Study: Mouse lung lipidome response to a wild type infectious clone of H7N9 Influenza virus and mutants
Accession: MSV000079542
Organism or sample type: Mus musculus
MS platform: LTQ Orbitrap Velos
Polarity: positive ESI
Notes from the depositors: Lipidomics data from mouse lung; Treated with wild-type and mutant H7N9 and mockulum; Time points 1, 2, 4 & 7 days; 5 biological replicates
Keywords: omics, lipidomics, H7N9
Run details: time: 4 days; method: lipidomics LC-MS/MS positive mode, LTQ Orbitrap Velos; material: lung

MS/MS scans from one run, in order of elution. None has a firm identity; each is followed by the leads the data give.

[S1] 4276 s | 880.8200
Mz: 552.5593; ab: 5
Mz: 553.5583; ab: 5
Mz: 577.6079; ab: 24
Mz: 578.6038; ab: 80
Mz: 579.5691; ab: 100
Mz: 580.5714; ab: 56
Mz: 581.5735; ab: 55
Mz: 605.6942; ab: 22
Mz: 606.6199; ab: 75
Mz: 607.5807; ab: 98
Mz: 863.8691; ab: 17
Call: Tentative composition C55H108NO6+. The selected precursor is its M+2 isotope peak.

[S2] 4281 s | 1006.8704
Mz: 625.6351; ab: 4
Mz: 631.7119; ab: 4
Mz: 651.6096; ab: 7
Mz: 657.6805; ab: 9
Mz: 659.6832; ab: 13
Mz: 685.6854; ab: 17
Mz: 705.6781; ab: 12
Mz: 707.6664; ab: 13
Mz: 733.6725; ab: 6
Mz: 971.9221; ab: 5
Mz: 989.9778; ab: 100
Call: Composition C65H116NO6+; not identified further. This scan alone may not settle the call. Much of the strong signal is not assigned to this ion.

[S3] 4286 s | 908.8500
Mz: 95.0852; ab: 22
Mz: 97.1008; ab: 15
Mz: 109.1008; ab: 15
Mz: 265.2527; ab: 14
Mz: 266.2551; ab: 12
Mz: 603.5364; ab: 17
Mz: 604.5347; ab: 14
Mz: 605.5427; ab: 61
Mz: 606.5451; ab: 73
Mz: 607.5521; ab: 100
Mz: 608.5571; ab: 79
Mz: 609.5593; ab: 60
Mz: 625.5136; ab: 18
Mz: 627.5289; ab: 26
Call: Low-mass fragments fit 109.1008 C8H13+, 97.1008 C7H13+, 95.0852 C7H11+. Formula: undetermined. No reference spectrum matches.

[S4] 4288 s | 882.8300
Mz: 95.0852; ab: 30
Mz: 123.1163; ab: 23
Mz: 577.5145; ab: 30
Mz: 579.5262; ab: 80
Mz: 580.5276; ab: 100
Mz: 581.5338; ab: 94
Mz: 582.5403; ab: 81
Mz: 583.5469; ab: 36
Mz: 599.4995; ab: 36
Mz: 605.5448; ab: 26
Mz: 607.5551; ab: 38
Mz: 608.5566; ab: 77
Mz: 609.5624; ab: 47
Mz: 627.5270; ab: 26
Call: Low-mass fragments fit 123.1163 C9H15+, 95.0852 C7H11+. Formula: undetermined. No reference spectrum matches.

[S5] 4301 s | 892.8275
Mz: 566.6234; ab: 5; ion: C38H80NO+
Mz: 577.6334; ab: 47
Mz: 578.6141; ab: 76
Mz: 579.5897; ab: 8
Mz: 580.6272; ab: 12
Mz: 591.6512; ab: 52
Mz: 592.6370; ab: 96; ion: C40H82NO+
Mz: 593.6222; ab: 60; ion: C40H81O2+
Mz: 594.6296; ab: 100
Mz: 605.6674; ab: 43
Mz: 606.6265; ab: 82
Mz: 619.6447; ab: 44
Mz: 620.6429; ab: 95
Mz: 876.9052; ab: 22
Call: Tentative composition C56H110NO6+. This scan alone may not settle the call.

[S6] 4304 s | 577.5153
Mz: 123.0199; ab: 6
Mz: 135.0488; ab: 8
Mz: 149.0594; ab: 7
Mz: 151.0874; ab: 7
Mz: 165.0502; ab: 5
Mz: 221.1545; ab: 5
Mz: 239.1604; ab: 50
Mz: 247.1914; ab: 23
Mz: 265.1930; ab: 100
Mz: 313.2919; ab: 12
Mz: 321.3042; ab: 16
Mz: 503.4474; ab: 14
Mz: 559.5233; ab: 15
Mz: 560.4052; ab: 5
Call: Composition C37H69O4+; not identified further. This scan alone may not settle the call.

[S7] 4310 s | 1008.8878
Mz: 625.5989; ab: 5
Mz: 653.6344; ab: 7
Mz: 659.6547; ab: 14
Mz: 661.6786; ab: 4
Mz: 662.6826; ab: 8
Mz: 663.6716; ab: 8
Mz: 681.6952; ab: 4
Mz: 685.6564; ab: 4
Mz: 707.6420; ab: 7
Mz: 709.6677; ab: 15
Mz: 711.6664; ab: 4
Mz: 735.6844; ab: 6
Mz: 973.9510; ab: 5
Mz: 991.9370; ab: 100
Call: Tentative composition C65H118NO6+. This scan alone may not settle the call. Much of the strong signal is not assigned to this ion.

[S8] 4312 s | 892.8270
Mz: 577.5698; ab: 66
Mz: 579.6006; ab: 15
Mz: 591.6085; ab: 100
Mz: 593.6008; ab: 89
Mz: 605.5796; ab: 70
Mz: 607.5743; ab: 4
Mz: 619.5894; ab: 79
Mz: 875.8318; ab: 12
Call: Tentative composition C56H110NO6+.
